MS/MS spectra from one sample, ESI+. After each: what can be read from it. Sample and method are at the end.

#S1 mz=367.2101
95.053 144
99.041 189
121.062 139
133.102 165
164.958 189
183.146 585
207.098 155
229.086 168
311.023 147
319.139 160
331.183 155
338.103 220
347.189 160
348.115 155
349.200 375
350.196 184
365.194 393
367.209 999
Ion formula probably C18H32NaO6+. A better scan would help confirm this. Much of the strong signal is not assigned to this ion. Observed at 204 s.

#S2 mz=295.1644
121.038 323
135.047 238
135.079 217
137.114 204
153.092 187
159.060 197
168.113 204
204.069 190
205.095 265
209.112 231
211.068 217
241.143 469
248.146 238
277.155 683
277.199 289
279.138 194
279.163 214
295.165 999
Ion formula probably C13H24N2NaO4+. A better scan would help confirm this. Observed at 207 s.

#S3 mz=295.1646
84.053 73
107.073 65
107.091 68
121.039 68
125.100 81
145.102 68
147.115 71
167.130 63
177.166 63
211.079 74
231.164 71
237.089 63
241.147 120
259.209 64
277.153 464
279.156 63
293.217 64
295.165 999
Tentative formulas, best first: C15H23N2O4+, score 0.72. If right, neutral C15H22N2O4, [M+H]+. If C15H23N2O4+: main product ions: 277.153 C15H21N2O3+, 145.102 C11H13+, 121.039 C6H5N2O+. Losses from the precursor: H2O to 277.153. Observed at 209 s.

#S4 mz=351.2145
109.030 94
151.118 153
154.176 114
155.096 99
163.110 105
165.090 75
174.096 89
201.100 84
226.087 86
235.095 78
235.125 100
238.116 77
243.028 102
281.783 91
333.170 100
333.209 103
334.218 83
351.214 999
Ion formula probably C20H31O5+. A better scan would help confirm this. Observed at 209 s.

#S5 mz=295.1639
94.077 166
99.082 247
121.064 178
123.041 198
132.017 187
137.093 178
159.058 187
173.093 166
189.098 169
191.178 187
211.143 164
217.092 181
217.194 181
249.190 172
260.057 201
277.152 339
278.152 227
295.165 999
Ion formula probably C15H23N2O4+. A better scan would help confirm this. Observed at 210 s.

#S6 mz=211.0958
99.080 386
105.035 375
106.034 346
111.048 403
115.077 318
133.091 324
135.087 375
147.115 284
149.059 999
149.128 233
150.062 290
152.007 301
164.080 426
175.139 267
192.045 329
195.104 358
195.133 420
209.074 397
Likely formula C11H14O4 ([M+H]+, ion C11H15O4+). Much of the strong signal is not assigned to this ion. Observed at 211 s.

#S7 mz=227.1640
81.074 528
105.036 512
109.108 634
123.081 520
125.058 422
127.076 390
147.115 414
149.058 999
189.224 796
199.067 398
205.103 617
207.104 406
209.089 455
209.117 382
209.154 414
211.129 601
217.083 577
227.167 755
Losses from the precursor: H2O to 209.154. Observed at 214 s.

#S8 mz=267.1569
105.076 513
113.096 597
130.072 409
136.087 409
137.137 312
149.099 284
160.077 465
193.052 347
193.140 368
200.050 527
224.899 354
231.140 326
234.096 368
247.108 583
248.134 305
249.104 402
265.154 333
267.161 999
Ion formula probably C15H23O4+. A better scan would help confirm this. Much of the strong signal is not assigned to this ion. Observed at 214 s.

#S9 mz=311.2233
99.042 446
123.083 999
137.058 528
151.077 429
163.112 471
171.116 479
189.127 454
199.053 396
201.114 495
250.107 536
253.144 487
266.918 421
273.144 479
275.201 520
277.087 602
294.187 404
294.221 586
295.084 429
Ion formula probably C18H31O4+. A better scan would help confirm this. Much of the strong signal is not assigned to this ion. Observed at 215 s.

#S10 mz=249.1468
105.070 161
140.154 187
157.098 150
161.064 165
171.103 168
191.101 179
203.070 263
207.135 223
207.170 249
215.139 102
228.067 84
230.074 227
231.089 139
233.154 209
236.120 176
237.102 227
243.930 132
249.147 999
Composition C15H21O3+; not identified further. A better scan would help confirm this. Much of the strong signal is not assigned to this ion. Observed at 216 s.

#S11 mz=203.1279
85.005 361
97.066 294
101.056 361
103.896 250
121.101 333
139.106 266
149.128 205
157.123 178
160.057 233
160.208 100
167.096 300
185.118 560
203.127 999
Likely formula C10H18O4 ([M+H]+, ion C10H19O4+). Observed at 217 s.

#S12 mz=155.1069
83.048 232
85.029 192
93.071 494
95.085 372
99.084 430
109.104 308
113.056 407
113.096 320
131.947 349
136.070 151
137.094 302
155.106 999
Likely formula C9H14O2 ([M+H]+, ion C9H15O2+). Observed at 219 s.

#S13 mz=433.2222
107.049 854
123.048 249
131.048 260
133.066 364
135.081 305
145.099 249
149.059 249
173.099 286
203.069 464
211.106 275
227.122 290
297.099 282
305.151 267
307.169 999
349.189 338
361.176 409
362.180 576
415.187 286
Ion formula probably C24H33O7+. Observed at 220 s.

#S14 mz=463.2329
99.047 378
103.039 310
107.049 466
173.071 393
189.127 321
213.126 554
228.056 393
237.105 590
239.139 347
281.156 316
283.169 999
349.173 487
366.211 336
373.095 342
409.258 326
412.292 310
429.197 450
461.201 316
Ion formula probably C25H35O8+. A better scan would help confirm this. Much of the strong signal is not assigned to this ion. Observed at 220 s.

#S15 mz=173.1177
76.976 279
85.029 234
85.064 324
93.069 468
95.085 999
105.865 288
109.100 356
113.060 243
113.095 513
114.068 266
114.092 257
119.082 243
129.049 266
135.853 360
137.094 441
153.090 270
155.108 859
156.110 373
Likely formula C9H16O3 ([M+H]+, ion C9H17O3+). (p = 0.71). Observed at 222 s.
Peak assignments: 155.108 = C9H15O2+; 113.095 = C7H13O+; 113.060 = C6H9O2+; 109.100 = C8H13+; 95.085 = C7H11+; 93.069 = C7H9+; 85.064 = C5H9O+; 85.029 = C4H5O2+

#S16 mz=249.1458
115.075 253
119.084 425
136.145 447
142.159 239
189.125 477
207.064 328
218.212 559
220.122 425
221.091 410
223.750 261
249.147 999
Ion formula probably C13H22NaO3+. A better scan would help confirm this. Observed at 222 s.

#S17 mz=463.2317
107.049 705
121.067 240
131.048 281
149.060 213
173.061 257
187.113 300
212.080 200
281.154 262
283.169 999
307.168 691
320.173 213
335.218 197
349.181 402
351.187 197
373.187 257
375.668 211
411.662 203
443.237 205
[M+H]+ of C25H34O8; a weak lead is OCC1OC(OC(CCCCc2ccc(O)cc2)CCc2ccc(O)cc2)C(O)C(O)C1O or something close to it. Observed at 223 s.

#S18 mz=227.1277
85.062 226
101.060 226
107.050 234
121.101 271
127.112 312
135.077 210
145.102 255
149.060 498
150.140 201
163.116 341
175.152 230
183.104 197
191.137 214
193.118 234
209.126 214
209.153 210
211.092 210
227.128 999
Ion formula probably C12H19O4+. Much of the strong signal is not assigned to this ion. Observed at 224 s.

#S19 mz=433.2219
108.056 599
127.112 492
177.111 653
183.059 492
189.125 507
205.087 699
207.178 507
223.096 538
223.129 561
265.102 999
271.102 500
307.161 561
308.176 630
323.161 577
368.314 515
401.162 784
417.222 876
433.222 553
Ion formula probably C24H33O7+. Much of the strong signal is not assigned to this ion. Observed at 225 s.

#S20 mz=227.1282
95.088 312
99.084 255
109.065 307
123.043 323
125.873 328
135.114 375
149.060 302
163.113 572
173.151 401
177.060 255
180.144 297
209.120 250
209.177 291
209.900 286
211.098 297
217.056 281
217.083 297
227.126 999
Ion formula probably C12H19O4+. Much of the strong signal is not assigned to this ion. Observed at 226 s.

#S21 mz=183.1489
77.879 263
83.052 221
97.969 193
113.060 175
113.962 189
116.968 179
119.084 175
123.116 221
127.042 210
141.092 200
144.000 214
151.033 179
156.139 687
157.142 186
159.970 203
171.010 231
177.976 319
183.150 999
Composition C10H19N2O+; not identified further. A better scan would help confirm this. Much of the strong signal is not assigned to this ion. Observed at 227 s.

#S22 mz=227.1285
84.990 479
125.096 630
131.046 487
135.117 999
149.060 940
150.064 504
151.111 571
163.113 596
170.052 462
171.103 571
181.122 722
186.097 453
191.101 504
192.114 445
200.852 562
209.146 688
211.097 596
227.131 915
Tentative formulas, best first: C12H19O4+, score 0.62. If right, neutral C12H18O4, [M+H]+. If C12H19O4+: fragment formulas: 211.097 C11H15O4+, 181.122 C11H17O2+, 151.111 C10H15O+, 149.060 C9H9O2+, 135.117 C10H15+, 125.096 C8H13O+. Losses from the precursor: CH2O2 to 181.122, CH2O2 + H2O to 163.113. Observed at 227 s.

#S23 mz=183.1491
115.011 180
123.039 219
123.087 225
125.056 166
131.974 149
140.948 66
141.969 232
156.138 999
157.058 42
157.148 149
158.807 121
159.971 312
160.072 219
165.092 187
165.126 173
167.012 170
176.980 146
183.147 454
Composition C10H19N2O+; not identified further. A better scan would help confirm this. Much of the strong signal is not assigned to this ion. Observed at 228 s.

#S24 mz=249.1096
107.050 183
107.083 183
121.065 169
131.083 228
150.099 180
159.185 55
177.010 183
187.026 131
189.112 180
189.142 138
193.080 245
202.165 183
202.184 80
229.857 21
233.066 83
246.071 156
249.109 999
Ion formula probably C12H18NaO4+. A better scan would help confirm this. Observed at 229 s.

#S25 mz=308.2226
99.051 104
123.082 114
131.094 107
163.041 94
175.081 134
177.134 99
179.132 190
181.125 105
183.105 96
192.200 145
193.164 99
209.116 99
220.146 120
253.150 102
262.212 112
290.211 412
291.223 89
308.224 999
Likely formula C18H29NO3 ([M+H]+, ion C18H30NO3+). Observed at 230 s.

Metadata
Organism listed for the study: Homo sapiens
Instrument: maXis
Preparation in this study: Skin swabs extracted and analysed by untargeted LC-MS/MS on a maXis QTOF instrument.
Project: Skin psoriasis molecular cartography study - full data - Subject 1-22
